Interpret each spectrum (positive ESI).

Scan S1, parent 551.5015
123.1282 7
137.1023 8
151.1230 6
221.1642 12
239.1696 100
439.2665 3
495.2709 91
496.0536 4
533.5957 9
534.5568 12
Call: The ion is C35H67O4+. This scan alone may not settle the call. tR 77.1 min.

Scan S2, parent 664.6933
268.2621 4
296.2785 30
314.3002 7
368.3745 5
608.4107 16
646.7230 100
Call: The ion is C44H90NO2+. This scan alone may not settle the call. Some main peaks are unassigned, so the spectrum may be mixed. tR 64.9 min.

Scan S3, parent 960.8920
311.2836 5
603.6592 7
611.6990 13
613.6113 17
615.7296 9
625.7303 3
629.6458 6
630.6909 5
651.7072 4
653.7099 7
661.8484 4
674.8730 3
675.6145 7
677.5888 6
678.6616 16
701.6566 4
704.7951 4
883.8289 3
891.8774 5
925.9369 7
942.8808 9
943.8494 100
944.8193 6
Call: The ion is C61H118NO6+. tR 69.0 min.

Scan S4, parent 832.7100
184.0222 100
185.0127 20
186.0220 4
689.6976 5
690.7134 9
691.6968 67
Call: Best ion formula, uncertain: C48H99NO7P+. Some main peaks are unassigned, so the spectrum may be mixed. tR 60.9 min.

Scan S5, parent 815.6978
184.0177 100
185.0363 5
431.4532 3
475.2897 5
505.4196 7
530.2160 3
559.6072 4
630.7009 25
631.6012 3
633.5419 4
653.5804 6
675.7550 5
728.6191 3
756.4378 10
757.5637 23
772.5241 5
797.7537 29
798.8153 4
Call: Best ion formula, uncertain: C47H96N2O6P+. tR 89.5 min.

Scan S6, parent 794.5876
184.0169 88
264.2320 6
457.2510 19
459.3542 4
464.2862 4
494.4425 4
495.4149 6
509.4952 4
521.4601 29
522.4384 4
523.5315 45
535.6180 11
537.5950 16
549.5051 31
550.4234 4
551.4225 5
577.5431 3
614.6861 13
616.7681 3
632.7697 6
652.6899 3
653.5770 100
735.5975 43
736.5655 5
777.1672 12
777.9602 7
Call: Best ion formula, uncertain: C42H85NO10P+. tR 86.3 min.

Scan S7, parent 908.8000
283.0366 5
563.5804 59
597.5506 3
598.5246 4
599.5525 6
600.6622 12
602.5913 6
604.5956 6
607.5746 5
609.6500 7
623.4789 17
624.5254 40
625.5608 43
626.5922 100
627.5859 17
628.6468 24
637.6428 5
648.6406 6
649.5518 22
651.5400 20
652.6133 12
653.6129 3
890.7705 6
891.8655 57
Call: Best ion formula, uncertain: C59H106NO5+. Another ion of the same compound would help confirm this. tR 69.3 min.

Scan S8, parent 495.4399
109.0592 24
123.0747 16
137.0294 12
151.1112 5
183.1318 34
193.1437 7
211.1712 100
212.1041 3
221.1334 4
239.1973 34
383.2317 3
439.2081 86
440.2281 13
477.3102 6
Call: The ion is C31H59O4+. This scan alone may not settle the call. tR 66.3 min.

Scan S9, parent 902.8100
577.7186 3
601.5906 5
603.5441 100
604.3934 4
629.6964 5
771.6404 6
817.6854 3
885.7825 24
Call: Best ion formula, uncertain: C57H108NO6+. (p = 0.60). tR 86.9 min.
Assigned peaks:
- m/z 601.5906 C41H77O2+
- m/z 629.6964 C45H89+

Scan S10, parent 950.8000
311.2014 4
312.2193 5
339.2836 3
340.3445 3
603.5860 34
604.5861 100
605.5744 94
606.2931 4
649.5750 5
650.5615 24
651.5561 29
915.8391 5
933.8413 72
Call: Best ion formula, uncertain: C61H106NO6+. The selected precursor is its M+2 isotope peak. (p = 0.61). tR 66.7 min.

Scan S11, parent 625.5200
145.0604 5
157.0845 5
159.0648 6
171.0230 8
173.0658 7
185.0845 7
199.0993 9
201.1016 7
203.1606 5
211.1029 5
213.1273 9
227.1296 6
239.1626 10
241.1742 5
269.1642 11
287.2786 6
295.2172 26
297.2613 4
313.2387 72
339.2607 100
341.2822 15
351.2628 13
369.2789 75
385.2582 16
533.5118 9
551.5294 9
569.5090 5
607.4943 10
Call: Best ion formula, uncertain: C41H69O4+. This scan alone may not settle the call. tR 67.5 min.

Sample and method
Organism or sample type: Homo sapiens
Mass spectrometer: LTQ Orbitrap Velos
Preparation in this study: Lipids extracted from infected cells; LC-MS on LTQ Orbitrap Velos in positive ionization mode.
Run details: treatment: icSARS-CoV infection; time: 60 h post-infection; dose: MOI 5; strain: 2B4; material: cells; method: lipidomics, positive ionization, LTQ Orbitrap Velos
Title: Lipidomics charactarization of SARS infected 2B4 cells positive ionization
